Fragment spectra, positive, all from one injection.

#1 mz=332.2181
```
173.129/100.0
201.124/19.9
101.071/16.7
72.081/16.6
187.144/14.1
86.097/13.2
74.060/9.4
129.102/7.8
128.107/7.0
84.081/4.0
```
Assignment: Ion C15H30N3O5+, likely [M+H]+ of C15H29N3O5; structure open. Eluted at 2.0 min.
Possible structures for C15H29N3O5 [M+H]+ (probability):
  Thr-Val-Leu, CC(C)CC(NC(=O)C(NC(=O)C(N)C(C)O)C(C)C)C(=O)O 20%
  Thr-Val-Ile, CCC(C)C(NC(=O)C(NC(=O)C(N)C(C)O)C(C)C)C(=O)O 14%
  not listed 66%
Fragment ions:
  72.081 = C4H10N+
  74.060 = C3H8NO+
  84.081 = C5H10N+
  86.097 = C5H12N+
  101.071 = C4H9N2O+
  128.107 = C7H14NO+
  129.102 = C6H13N2O+
  173.129 = C8H17N2O2+ (loss of C7H13NO3)
  187.144 = C9H19N2O2+ (loss of C6H11NO3)
  201.124 = C9H17N2O3+ (loss of C6H13NO2)

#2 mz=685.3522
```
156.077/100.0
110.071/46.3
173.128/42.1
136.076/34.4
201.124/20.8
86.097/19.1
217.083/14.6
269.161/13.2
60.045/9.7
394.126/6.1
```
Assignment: Ion C29H49N8O11+, likely [M+H]+ of C29H48N8O11; structure open. Eluted at 2.0 min.
Fragment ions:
  60.045 = C2H6NO+
  86.097 = C5H12N+
  110.071 = C5H8N3+
  136.076 = C8H10NO+
  156.077 = C6H10N3O2+
  173.128 = C8H17N2O2+
  201.124 = C9H17N2O3+
  269.161 = C12H21N4O3+

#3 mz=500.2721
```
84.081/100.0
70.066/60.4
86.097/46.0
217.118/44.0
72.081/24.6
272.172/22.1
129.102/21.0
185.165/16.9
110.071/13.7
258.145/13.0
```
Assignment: Ion formula probably C22H38N5O8+. This ion alone may not settle the call. Eluted at 2.0 min.
Fragment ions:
  70.066 = C4H8N+
  72.081 = C4H10N+
  84.081 = C5H10N+
  86.097 = C5H12N+
  110.071 = C5H8N3+
  129.102 = C6H13N2O+
  185.165 = C10H21N2O+
  217.118 = C9H17N2O4+
  258.145 = C11H20N3O4+
  272.172 = C11H22N5O3+

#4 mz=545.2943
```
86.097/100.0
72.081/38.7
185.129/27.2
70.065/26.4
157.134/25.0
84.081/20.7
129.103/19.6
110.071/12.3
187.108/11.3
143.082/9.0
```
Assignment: Ion C23H41N6O9+, likely [M+H]+ of C23H40N6O9; structure open. A better scan would help confirm this. Eluted at 2.0 min.
Fragment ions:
  70.065 = C4H8N+
  72.081 = C4H10N+
  84.081 = C5H10N+
  86.097 = C5H12N+
  110.071 = C5H8N3+
  129.103 = C6H13N2O+
  143.082 = C6H11N2O2+
  157.134 = C8H17N2O+
  185.129 = C9H17N2O2+
  187.108 = C8H15N2O3+

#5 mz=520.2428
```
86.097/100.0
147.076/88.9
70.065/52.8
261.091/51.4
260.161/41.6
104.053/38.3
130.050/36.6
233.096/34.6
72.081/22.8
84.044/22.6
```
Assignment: Ion C21H38N5O8S+, likely [M+H]+ of C21H37N5O8S; structure open. Eluted at 2.0 min.
Fragment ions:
  70.065 = C4H8N+
  72.081 = C4H10N+
  84.044 = C4H6NO+
  86.097 = C5H12N+
  104.053 = C4H10NS+
  130.050 = C5H8NO3+
  147.076 = C5H11N2O3+
  260.161 = C11H22N3O4+

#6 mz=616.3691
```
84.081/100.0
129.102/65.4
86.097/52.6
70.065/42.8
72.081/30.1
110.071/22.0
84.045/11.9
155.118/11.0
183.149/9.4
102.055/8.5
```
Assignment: Ion formula probably C27H50N7O9+. Eluted at 2.0 min.
Fragment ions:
  70.065 = C4H8N+
  72.081 = C4H10N+
  84.045 = C4H6NO+
  84.081 = C5H10N+
  86.097 = C5H12N+
  102.055 = C4H8NO2+
  110.071 = C5H8N3+
  129.102 = C6H13N2O+
  155.118 = C8H15N2O+
  183.149 = C10H19N2O+

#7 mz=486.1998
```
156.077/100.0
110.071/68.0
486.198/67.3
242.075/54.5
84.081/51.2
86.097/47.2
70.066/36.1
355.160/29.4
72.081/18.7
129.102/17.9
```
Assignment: Ion C18H33N5NaO7S+, likely [M+Na]+ of C18H33N5O7S; structure open. This ion alone may not settle the call. Eluted at 2.1 min.
Fragment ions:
  70.066 = C4H8N+
  72.081 = C4H10N+
  84.081 = C5H10N+
  86.097 = C5H12N+
  110.071 = C5H8N3+
  129.102 = C6H13N2O+
  156.077 = C6H10N3O2+
  355.160 = C13H24N4NaO6+ (loss of C5H9NOS)
  486.198 = C18H33N5NaO7S+ (precursor)

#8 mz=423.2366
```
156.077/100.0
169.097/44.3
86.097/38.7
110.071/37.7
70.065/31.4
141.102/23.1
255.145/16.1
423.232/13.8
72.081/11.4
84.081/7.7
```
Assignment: Ion C19H31N6O5+, likely [M+H]+ of C19H30N6O5; structure open. Class: Polypeptides. Eluted at 2.1 min.
Possible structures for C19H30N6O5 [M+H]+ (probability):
  CC(NC(=O)C1CCCN1)C(=O)NC(C(=O)NC(Cc1cnc[nH]1)C(=O)O)C(C)C (in silico) 13%
  CC(N)C(=O)N1CCCC1C(=O)NC(C(=O)NC(Cc1cnc[nH]1)C(=O)O)C(C)C (in silico) 8%
  not listed 79%
Fragment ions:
  70.065 = C4H8N+
  72.081 = C4H10N+
  84.081 = C5H10N+
  86.097 = C5H12N+
  110.071 = C5H8N3+
  141.102 = C7H13N2O+
  156.077 = C6H10N3O2+
  169.097 = C8H13N2O2+
  255.145 = C11H19N4O3+ (loss of C8H12N2O2)
  423.232 = C19H31N6O5+ (precursor)

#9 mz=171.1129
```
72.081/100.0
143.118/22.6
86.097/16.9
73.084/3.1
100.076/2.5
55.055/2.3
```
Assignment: Ion C8H15N2O2+, likely [M+H]+ of C8H14N2O2; structure open. A better scan would help confirm this. Eluted at 2.1 min.
Possible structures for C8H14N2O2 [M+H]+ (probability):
  2-methyl-5-propan-2-yl-2,5-dihydropyrazine-3,6-diol, CC1N=C(O)C(C(C)C)N=C1O 31%
  not listed 69%
Fragment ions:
  72.081 = C4H10N+ (loss of C4H5NO2)
  86.097 = C5H12N+ (loss of C3H3NO2)
  143.118 = C7H15N2O+ (loss of CO)

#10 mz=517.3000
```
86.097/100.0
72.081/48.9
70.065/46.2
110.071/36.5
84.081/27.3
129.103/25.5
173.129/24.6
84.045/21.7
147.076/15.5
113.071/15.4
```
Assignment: Ion formula probably C22H41N6O8+. A better scan would help confirm this. Eluted at 2.1 min.
Fragment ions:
  70.065 = C4H8N+
  72.081 = C4H10N+
  84.045 = C4H6NO+
  84.081 = C5H10N+
  86.097 = C5H12N+
  110.071 = C5H8N3+
  113.071 = C5H9N2O+
  129.103 = C6H13N2O+
  147.076 = C5H11N2O3+
  173.129 = C8H17N2O2+

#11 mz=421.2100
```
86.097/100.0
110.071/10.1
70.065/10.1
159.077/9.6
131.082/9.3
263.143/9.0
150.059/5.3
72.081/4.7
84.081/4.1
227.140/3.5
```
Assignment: Ion formula probably C17H33N4O6S+. Eluted at 2.1 min.
Fragment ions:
  70.065 = C4H8N+
  72.081 = C4H10N+
  84.081 = C5H10N+
  86.097 = C5H12N+
  110.071 = C5H8N3+
  131.082 = C5H11N2O2+
  150.059 = C5H12NO2S+
  159.077 = C6H11N2O3+
  263.143 = C11H23N2O3S+ (loss of C6H10N2O3)

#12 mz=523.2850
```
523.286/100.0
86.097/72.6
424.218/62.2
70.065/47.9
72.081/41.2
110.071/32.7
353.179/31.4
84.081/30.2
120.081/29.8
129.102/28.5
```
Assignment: Ion C22H40N6NaO7+, likely [M+Na]+ of C22H40N6O7; structure open. This ion alone may not settle the call. Eluted at 2.1 min.
Fragment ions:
  70.065 = C4H8N+
  72.081 = C4H10N+
  84.081 = C5H10N+
  86.097 = C5H12N+
  110.071 = C5H8N3+
  120.081 = C8H10N+
  129.102 = C6H13N2O+
  523.286 = C22H40N6NaO7+ (precursor)

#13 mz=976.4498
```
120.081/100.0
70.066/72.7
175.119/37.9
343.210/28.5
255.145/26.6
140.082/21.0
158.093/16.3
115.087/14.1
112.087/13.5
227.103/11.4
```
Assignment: Tentatively CC(N)C(=O)NCC(=O)NC(Cc1ccccc1)C(=O)NC(C)C(=O)NCC(=O)NC(CC(=O)O)C(=O)NC(CC(=O)O)C(=O)NC(C)C(=O)N1CCCC1C(=O)NC(CCCN=C(N)N)C(=O)O or a related isomer (C41H61N13O15, [M+H]+). Eluted at 2.1 min.
Possible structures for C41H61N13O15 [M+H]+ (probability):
  CC(N)C(=O)NCC(=O)NC(Cc1ccccc1)C(=O)NC(C)C(=O)NCC(=O)NC(CC(=O)O)C(=O)NC(CC(=O)O)C(=O)NC(C)C(=O)N1CCCC1C(=O)NC(CCCN=C(N)N)C(=O)O 29%
  not listed 71%
Fragment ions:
  70.066 = C4H8N+
  112.087 = C5H10N3+
  115.087 = C5H11N2O+
  120.081 = C8H10N+
  140.082 = C6H10N3O+
  158.093 = C6H12N3O2+
  175.119 = C6H15N4O2+
  227.103 = C10H15N2O4+

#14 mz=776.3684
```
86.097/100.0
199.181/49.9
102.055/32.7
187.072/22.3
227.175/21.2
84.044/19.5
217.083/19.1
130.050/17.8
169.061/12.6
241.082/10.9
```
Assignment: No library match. No formula scored well. By mass alone: 130.050 C5H8NO3+, 102.055 C4H8NO2+, 86.097 C5H12N+, 84.044 C4H6NO+. Eluted at 2.1 min.

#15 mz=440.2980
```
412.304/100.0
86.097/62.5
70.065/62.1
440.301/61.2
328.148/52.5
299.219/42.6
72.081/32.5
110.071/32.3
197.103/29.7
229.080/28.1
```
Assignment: Ion formula probably C20H38N7O4+. This ion alone may not settle the call. Eluted at 2.2 min.
Fragment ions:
  70.065 = C4H8N+
  72.081 = C4H10N+
  86.097 = C5H12N+
  110.071 = C5H8N3+
  197.103 = C8H13N4O2+
  229.080 = C7H11N5O4+•
  299.219 = C13H27N6O2+ (loss of C7H11NO2)
  412.304 = C19H38N7O3+ (loss of CO)
  440.301 = C20H38N7O4+ (precursor)

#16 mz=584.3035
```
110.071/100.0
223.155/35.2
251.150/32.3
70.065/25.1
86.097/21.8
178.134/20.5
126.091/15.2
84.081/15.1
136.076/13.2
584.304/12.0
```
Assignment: Ion C25H42N7O9+, likely [M+H]+ of C25H41N7O9; structure open. A better scan would help confirm this. Eluted at 2.2 min.
Fragment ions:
  70.065 = C4H8N+
  84.081 = C5H10N+
  86.097 = C5H12N+
  110.071 = C5H8N3+
  126.091 = C7H12NO+
  136.076 = C8H10NO+
  178.134 = C10H16N3+
  584.304 = C25H42N7O9+ (precursor)

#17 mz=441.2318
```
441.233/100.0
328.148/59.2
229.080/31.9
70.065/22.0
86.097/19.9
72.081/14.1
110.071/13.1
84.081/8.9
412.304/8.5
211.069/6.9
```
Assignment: Ion formula probably C18H34N4NaO7+. Eluted at 2.2 min.
Fragment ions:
  70.065 = C4H8N+
  72.081 = C4H10N+
  84.081 = C5H10N+
  86.097 = C5H12N+
  110.071 = C5H8N3+
  211.069 = C7H12N2NaO4+
  229.080 = C7H14N2NaO5+
  328.148 = C12H23N3NaO6+ (loss of C6H11NO)
  441.233 = C18H34N4NaO7+ (precursor)

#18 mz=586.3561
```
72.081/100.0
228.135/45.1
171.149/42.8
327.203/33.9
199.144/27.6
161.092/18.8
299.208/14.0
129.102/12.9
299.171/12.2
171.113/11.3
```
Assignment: Ion C26H48N7O8+, likely [M+H]+ of C26H47N7O8; structure open. Eluted at 2.2 min.
Fragment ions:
  72.081 = C4H10N+
  129.102 = C6H13N2O+
  161.092 = C6H13N2O3+
  171.113 = C8H15N2O2+
  171.149 = C9H19N2O+
  199.144 = C10H19N2O2+
  228.135 = C10H18N3O3+
  299.208 = C14H27N4O3+

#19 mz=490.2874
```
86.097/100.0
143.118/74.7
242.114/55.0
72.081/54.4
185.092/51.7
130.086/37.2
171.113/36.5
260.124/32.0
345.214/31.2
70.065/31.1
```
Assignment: Ion C21H40N5O8+, likely [M+H]+ of C21H39N5O8; structure open. Eluted at 2.2 min.
Fragment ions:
  70.065 = C4H8N+
  72.081 = C4H10N+
  86.097 = C5H12N+
  130.086 = C6H12NO2+
  143.118 = C7H15N2O+
  171.113 = C8H15N2O2+
  185.092 = C8H13N2O3+
  242.114 = C10H16N3O4+
  260.124 = C10H18N3O5+
  345.214 = C15H29N4O5+ (loss of C6H11NO3)

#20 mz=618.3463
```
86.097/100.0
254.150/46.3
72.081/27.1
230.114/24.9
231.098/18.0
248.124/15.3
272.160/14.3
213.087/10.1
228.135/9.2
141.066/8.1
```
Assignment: Ion formula probably C26H48N7O10+. Eluted at 2.3 min.
Possible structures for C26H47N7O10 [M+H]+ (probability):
  CC(C)CC(NC(=O)C(NC(=O)CN)C(C)O)C(=O)NC(C(=O)NC(CCC(N)=O)C(=O)NC(C(=O)O)C(C)O)C(C)C (in silico) 12%
  not listed 88%
Fragment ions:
  72.081 = C4H10N+
  86.097 = C5H12N+
  141.066 = C6H9N2O2+
  213.087 = C9H13N2O4+
  228.135 = C10H18N3O3+
  230.114 = C9H16N3O4+
  231.098 = C9H15N2O5+
  248.124 = C9H18N3O5+
  254.150 = C12H20N3O3+
  272.160 = C12H22N3O4+

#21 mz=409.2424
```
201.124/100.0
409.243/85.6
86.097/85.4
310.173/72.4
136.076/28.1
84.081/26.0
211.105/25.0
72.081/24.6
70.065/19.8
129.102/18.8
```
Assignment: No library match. No formula scored well. By mass alone: 136.076 C8H10NO+, 86.097 C5H12N+, 84.081 C5H10N+, 72.081 C4H10N+, 70.065 C4H8N+. Eluted at 2.3 min.

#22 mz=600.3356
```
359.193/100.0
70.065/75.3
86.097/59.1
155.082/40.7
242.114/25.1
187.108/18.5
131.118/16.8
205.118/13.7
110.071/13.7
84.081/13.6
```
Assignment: Ion C26H46N7O9+, likely [M+H]+ of C26H45N7O9; structure open. Eluted at 2.3 min.
Fragment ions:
  70.065 = C4H8N+
  84.081 = C5H10N+
  86.097 = C5H12N+
  110.071 = C5H8N3+
  131.118 = C6H15N2O+
  155.082 = C7H11N2O2+
  187.108 = C8H15N2O3+
  205.118 = C8H17N2O4+
  242.114 = C10H16N3O4+
  359.193 = C15H27N4O6+

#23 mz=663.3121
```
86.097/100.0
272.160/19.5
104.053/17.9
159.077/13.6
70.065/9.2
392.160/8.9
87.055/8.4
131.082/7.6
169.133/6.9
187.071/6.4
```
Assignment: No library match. No formula scored well. By mass alone: 159.077 C6H11N2O3+, 131.082 C5H11N2O2+, 87.055 C3H7N2O+, 86.097 C5H12N+, 70.065 C4H8N+. Eluted at 2.3 min.

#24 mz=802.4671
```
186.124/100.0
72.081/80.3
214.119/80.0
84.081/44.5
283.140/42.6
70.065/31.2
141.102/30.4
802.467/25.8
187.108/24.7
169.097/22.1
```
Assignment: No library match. No formula scored well. By mass alone: 84.081 C5H10N+, 72.081 C4H10N+, 70.065 C4H8N+. Eluted at 2.3 min.

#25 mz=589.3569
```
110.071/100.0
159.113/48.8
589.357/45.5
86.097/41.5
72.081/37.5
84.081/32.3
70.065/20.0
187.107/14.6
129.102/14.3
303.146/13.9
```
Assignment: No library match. No formula scored well. By mass alone: 110.071 C5H8N3+, 86.097 C5H12N+, 84.081 C5H10N+, 72.081 C4H10N+, 70.065 C4H8N+. Eluted at 2.3 min.

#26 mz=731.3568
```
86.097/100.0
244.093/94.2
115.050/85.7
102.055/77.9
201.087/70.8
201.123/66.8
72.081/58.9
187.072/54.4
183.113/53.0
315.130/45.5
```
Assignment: Ion C30H51N8O13+, likely [M+H]+ of C30H50N8O13; structure open. Class: Polypeptides. Eluted at 2.3 min.
Fragment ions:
  72.081 = C4H10N+
  86.097 = C5H12N+
  102.055 = C4H8NO2+
  115.050 = C4H7N2O2+
  183.113 = C9H15N2O2+
  187.072 = C7H11N2O4+
  201.087 = C8H13N2O4+
  201.123 = C9H17N2O3+
  244.093 = C9H14N3O5+

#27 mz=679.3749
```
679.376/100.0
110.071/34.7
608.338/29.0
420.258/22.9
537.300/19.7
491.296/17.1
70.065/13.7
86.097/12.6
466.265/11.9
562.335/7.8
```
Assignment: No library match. No formula scored well. By mass alone: 110.071 C5H8N3+, 86.097 C5H12N+, 70.065 C4H8N+. Eluted at 2.3 min.

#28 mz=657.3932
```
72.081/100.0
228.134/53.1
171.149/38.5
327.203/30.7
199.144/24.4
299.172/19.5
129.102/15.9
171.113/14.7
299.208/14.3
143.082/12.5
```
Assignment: Ion formula probably C29H53N8O9+. This ion alone may not settle the call. Eluted at 2.3 min.
Fragment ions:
  72.081 = C4H10N+
  129.102 = C6H13N2O+
  143.082 = C6H11N2O2+
  171.113 = C8H15N2O2+
  171.149 = C9H19N2O+
  199.144 = C10H19N2O2+
  228.134 = C10H18N3O3+
  299.208 = C14H27N4O3+

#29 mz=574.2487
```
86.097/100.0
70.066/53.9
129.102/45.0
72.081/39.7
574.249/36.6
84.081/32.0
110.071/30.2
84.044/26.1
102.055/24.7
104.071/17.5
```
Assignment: Ion C25H37N5NaO9+, likely [M+Na]+ of C25H37N5O9; structure open. This ion alone may not settle the call. Eluted at 2.3 min.
Fragment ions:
  70.066 = C4H8N+
  72.081 = C4H10N+
  84.044 = C4H6NO+
  84.081 = C5H10N+
  86.097 = C5H12N+
  102.055 = C4H8NO2+
  104.071 = C4H10NO2+
  110.071 = C5H8N3+
  129.102 = C6H13N2O+
  574.249 = C25H37N5NaO9+ (precursor)

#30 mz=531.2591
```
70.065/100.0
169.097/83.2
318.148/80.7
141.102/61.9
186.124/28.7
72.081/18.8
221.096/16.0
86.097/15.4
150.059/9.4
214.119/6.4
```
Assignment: Ion formula probably C22H39N6O7S+. Eluted at 2.4 min.
Possible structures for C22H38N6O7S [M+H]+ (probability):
  CSCCC(NC(=O)C(C)NC(=O)C1CCCN1C(=O)C(NC(=O)C(N)CC(N)=O)C(C)C)C(=O)O (in silico) 17%
  not listed 83%
Fragment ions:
  70.065 = C4H8N+
  72.081 = C4H10N+
  86.097 = C5H12N+
  141.102 = C7H13N2O+
  150.059 = C5H12NO2S+
  169.097 = C8H13N2O2+
  186.124 = C8H16N3O2+
  214.119 = C9H16N3O3+

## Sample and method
Organism or sample type: Mus musculus
Instrument: Q Exactive
Method: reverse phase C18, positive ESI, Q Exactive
Extract: methanol-water (1:1)
Material: colon
Project: ABX 3D Mouse Plates 1-16
Tags: 3DMouse
